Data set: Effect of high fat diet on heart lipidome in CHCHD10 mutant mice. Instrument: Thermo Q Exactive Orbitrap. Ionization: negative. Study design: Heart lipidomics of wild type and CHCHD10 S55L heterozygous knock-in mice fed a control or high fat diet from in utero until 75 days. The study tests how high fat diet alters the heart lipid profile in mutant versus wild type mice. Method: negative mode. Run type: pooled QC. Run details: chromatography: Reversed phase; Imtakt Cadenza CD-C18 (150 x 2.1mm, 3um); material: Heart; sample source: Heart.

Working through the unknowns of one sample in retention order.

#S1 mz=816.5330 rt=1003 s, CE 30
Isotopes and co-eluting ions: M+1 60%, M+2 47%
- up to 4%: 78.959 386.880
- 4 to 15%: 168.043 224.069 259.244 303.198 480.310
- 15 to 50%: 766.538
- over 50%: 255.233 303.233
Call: Likely the lipid PC 36:4 (C44H80NO8P, [M+Cl]-).
Peak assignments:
m/z 255.233 C16H31O2-
m/z 303.233 C20H31O2-

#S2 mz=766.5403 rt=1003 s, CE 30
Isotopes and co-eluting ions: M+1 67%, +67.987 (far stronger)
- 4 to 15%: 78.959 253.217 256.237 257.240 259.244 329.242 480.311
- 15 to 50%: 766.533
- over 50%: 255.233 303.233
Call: Tentatively CCC=CCC=CCC=CCC=CCCCCCCC(=O)OCC(COP(=O)(O)OCCN(C)C)OC(=O)CCCCCCCCCCCCCCC or a related isomer (C43H78NO8P, [M-H]-).
Candidates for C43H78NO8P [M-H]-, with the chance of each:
CCCCCC=CCC=CCC=CCC=CCCCC(=O)OC(COC(=O)CCCCCCCCCCCCCCC)COP(=O)(O)OCCN(C)C 0.17
CCC=CCC=CCC=CCC=CCCCCCCC(=O)OCC(COP(=O)(O)OCCN(C)C)OC(=O)CCCCCCCCCCCCCCC 0.06
none of these 0.77
Peak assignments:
m/z 78.959 O3P-
m/z 253.217 C16H29O2-
m/z 255.233 C16H31O2-
m/z 259.244 C19H31-
m/z 303.233 C20H31O2-
m/z 480.311 C23H47NO7P-
m/z 766.533 C43H77NO8P- (precursor)

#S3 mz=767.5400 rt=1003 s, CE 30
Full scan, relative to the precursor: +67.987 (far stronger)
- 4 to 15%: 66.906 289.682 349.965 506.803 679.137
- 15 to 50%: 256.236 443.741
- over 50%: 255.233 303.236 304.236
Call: Ion formula C43H77NO8P-; adduct and structure open. The selected precursor is its M+1 isotope peak.

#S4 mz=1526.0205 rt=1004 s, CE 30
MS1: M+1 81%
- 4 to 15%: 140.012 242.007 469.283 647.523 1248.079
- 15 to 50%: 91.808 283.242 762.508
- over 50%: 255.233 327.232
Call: Ion formula C86H147N2O16P2-; adduct and structure open. Likely class: Glycerophospholipids. Another ion of the same compound would help confirm this.
Peak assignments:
m/z 140.012 C2H7NO4P-
m/z 242.007 C5H9NO8P-
m/z 255.233 C16H31O2-
m/z 283.242 C21H31-
m/z 327.232 C22H31O2-
m/z 469.283 C24H42N2O5P-

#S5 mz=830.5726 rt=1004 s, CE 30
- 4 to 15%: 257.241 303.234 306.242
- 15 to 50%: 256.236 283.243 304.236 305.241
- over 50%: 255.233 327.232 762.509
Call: Tentatively the lipid PC 40:7 (C48H82NO8P, [M-H]-). Another ion of the same compound would help confirm this. The spectrum may be mixed.
Peak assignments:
m/z 255.233 C16H31O2-
m/z 283.243 C21H31-
m/z 303.234 C20H31O2-
m/z 327.232 C22H31O2-
m/z 762.509 C43H73NO8P- (C5H8 lost)

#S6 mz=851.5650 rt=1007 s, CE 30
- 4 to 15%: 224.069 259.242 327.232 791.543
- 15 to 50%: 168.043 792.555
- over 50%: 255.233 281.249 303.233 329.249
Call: Likely the lipid PC 38:6 (C46H80NO8P, [M+HCOO]-). The selected precursor is its M+1 isotope peak.

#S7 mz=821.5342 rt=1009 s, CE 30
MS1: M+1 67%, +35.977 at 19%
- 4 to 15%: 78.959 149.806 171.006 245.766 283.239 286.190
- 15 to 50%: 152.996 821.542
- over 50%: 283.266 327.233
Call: Ion formula C46H78O10P-; adduct and structure open.

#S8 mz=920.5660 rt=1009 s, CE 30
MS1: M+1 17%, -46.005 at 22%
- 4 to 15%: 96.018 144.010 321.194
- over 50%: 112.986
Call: Best ion formula, uncertain: C50H83NO12P-. Much of the strong signal is not assigned to this ion.

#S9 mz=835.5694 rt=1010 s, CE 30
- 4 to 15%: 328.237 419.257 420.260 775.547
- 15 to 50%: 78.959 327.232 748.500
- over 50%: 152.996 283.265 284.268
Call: Ion formula C47H81NO9P-; adduct and structure open. Likely class: Glycerophospholipids. The selected precursor is its M+1 isotope peak. The spectrum may be mixed.

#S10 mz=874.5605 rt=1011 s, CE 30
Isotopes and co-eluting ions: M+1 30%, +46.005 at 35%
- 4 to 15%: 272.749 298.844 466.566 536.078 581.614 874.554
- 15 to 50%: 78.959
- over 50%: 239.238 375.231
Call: Best ion formula, uncertain: C47H82NNaO10P-. Another ion of the same compound would help confirm this.
Peak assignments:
m/z 78.959 O3P-
m/z 239.238 C16H31O-
m/z 874.554 C47H82NNaO10P- (precursor)

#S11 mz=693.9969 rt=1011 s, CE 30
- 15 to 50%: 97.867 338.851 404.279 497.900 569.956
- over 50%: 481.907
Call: Likely inorganic or metal-containing ion.

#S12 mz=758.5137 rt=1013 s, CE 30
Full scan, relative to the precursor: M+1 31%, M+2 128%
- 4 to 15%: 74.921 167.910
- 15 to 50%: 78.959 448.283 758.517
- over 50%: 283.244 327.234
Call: Best ion formula, uncertain: C44H73NO7P-.
Peak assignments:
m/z 78.959 O3P-
m/z 283.244 C21H31-
m/z 448.283 C22H43NO6P-
m/z 758.517 C44H73NO7P- (precursor)

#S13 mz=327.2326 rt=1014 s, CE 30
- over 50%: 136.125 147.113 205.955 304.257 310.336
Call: Best ion formula, uncertain: C22H31O2-. May be an in-source fragment. Much of the strong signal is not assigned to this ion.

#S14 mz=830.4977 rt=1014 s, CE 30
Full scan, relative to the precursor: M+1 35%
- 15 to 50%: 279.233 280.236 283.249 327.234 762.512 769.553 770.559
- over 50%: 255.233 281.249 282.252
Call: Ion formula C44H74NNaO10P-; adduct and structure open. Another ion of the same compound would help confirm this.

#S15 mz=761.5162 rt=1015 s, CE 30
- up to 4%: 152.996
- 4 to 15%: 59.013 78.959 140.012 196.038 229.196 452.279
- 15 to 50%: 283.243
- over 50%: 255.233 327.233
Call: Lipid PS 34:1 (C40H76NO10P, [M-H]-); chains and positions are not fixed. The selected precursor is its M+1 isotope peak.

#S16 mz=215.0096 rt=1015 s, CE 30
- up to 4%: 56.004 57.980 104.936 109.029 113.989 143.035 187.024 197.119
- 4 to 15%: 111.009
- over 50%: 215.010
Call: No annotation.

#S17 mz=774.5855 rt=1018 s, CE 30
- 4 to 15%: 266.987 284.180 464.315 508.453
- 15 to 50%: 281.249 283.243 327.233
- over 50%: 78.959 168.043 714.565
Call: Ion formula C42H82N2O8P-; adduct and structure open. The selected precursor is its M+1 isotope peak. The spectrum may be mixed.

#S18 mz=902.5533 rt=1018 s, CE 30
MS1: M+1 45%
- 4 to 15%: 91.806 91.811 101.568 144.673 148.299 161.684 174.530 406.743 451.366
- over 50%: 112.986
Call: Best ion formula, uncertain: C48H82NNaO11P-. Another ion of the same compound would help confirm this.
Peak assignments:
m/z 112.986 C2H2NaO4-

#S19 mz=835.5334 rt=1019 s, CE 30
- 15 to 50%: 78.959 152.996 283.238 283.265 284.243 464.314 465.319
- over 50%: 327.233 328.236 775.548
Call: Ion formula C46H77NO10P-; adduct and structure open. The selected precursor is its M+1 isotope peak. The spectrum may be mixed.

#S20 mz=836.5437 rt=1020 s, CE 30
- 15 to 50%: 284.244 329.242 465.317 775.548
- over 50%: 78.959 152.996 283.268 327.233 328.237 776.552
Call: Ion formula C46H79NO10P-; adduct and structure open. The spectrum may be mixed.

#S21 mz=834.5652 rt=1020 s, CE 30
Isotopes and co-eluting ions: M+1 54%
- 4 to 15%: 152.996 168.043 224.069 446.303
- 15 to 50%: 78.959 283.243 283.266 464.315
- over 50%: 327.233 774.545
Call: Likely the lipid PC O-38:7 (C46H80NO7P, [M+HCOO]-).
Peak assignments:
m/z 78.959 O3P-
m/z 152.996 C3H6O5P-
m/z 168.043 C4H11NO4P-
m/z 224.069 C7H15NO5P-
m/z 283.243 C21H31-
m/z 327.233 C22H31O2-
m/z 446.303 C27H42O5-•
m/z 464.315 C23H47NO6P-
m/z 774.545 C45H77NO7P- (C2H4O2 lost)

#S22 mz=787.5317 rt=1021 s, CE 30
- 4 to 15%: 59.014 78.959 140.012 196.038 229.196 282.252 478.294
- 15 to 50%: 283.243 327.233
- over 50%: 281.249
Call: Lipid PS 36:2 (C42H78NO10P, [M-H]-); chains and positions are not fixed. The selected precursor is its M+1 isotope peak.

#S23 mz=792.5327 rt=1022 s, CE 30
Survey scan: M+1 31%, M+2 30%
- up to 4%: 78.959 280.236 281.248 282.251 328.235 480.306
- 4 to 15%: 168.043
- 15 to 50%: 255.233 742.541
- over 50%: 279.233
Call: Tentatively the lipid PC 34:2 (C42H80NO8P, [M+Cl]-).
Peak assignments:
m/z 255.233 C16H31O2-
m/z 279.233 C18H31O2-

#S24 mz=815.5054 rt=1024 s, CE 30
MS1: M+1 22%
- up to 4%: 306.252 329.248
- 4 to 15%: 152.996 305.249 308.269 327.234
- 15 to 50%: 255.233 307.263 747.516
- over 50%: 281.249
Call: Best ion formula, uncertain: C41H77NaO12P-.
Peak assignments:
m/z 255.233 C16H31O2-
m/z 281.249 C18H33O2-
m/z 305.249 C20H33O2-
m/z 307.263 C20H35O2-
m/z 327.234 C22H31O2-

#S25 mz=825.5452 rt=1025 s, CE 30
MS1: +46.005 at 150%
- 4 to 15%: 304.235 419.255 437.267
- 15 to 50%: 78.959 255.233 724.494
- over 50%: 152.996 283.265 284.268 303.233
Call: Likely the lipid PS 39:4 (C45H80NO10P, [M-H]-). The selected precursor is its M+1 isotope peak.

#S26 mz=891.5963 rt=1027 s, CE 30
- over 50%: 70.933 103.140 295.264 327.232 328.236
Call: Tentatively the lipid PI 38:1 (C47H89O13P, [M-H]-).

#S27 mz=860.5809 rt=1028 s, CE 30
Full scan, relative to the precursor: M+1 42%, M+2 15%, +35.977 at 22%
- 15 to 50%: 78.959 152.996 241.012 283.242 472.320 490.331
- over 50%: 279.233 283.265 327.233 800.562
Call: Best ion formula, uncertain: C49H83NO9P-. Another ion of the same compound would help confirm this.
Peak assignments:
m/z 78.959 O3P-
m/z 152.996 C3H6O5P-
m/z 241.012 C6H10O8P-
m/z 279.233 C18H31O2-
m/z 283.242 C21H31-
m/z 283.265 C18H35O2-
m/z 327.233 C22H31O2-
m/z 472.320 C25H47NO5P-
m/z 490.331 C25H49NO6P-
m/z 800.562 C47H79NO7P- (C2H4O2 lost)

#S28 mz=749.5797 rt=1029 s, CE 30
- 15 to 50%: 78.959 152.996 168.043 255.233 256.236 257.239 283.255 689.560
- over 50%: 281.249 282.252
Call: Best ion formula, uncertain: C40H82N2O8P-. The spectrum may be mixed.
Peak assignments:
m/z 78.959 O3P-
m/z 152.996 C3H6O5P-
m/z 168.043 C4H11NO4P-
m/z 255.233 C16H31O2-
m/z 281.249 C18H33O2-
m/z 689.560 C38H78N2O6P- (C2H4O2 lost)

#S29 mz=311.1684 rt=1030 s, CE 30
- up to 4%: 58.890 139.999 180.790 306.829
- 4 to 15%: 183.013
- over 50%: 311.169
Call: [M-H]- of C17H28O3S; probably C11-LAS, CCCCCCC(CCCC)c1ccc(S(=O)(=O)O)cc1 or a near isomer.

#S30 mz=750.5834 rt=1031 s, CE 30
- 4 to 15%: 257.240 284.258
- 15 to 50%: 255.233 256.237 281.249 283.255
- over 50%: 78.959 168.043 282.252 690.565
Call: Best ion formula, uncertain: C40H82N2O8P-. The selected precursor is its M+1 isotope peak. The spectrum may be mixed.

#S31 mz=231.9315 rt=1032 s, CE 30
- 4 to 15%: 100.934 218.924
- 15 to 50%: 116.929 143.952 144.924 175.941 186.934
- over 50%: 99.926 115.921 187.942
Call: Likely inorganic or metal-containing ion.

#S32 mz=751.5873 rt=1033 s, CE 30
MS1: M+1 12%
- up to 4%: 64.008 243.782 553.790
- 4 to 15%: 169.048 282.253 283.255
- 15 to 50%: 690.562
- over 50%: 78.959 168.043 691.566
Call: Best ion formula, uncertain: C40H82N2O8P-. The selected precursor is its M+2 isotope peak.

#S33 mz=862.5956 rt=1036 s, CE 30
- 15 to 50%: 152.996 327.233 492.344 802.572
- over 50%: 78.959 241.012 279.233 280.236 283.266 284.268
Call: Best ion formula, uncertain: C49H85NO9P-. The spectrum may be mixed.
Peak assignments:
m/z 78.959 O3P-
m/z 152.996 C3H6O5P-
m/z 241.012 C6H10O8P-
m/z 279.233 C18H31O2-
m/z 327.233 C22H31O2-

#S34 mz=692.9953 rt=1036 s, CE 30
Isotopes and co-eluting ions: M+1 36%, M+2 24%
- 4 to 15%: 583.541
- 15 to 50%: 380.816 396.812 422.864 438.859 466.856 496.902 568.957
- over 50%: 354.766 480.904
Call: Likely inorganic or metal-containing ion.
